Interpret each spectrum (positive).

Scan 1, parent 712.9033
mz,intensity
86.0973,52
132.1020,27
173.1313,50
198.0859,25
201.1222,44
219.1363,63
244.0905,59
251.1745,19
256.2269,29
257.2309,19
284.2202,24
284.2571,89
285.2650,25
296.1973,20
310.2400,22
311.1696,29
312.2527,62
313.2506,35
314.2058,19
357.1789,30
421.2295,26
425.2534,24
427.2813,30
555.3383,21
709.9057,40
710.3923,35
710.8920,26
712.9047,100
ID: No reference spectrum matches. No confident formula. Low-mass fragments fit 86.0973 C5H12N+. Elutes at 7.2 min.

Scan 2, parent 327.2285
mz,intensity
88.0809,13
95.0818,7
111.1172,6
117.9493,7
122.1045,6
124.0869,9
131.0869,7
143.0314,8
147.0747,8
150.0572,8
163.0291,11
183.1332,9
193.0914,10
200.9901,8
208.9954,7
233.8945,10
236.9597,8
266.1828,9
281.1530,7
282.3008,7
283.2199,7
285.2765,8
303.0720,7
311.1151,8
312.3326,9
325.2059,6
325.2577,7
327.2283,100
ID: Tentative composition C22H31O2+. A better scan would help confirm this. Elutes at 7.2 min.

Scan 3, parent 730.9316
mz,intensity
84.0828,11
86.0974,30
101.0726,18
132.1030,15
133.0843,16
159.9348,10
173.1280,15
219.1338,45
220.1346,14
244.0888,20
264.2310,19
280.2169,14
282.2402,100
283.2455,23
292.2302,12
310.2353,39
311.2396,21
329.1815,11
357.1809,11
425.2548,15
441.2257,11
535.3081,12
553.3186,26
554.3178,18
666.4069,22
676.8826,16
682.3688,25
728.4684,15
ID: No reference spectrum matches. No confident formula. Low-mass fragments fit 101.0726 C4H9N2O+, 86.0974 C5H12N+. Elutes at 7.2 min.

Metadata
Source given for the study: environmental samples
Acquired on: maXis
Preparation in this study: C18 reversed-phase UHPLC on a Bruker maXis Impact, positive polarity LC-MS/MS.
Setting: cave
Material: bacterial isolate
Study: Cave Bacteria Metabolic Profiling
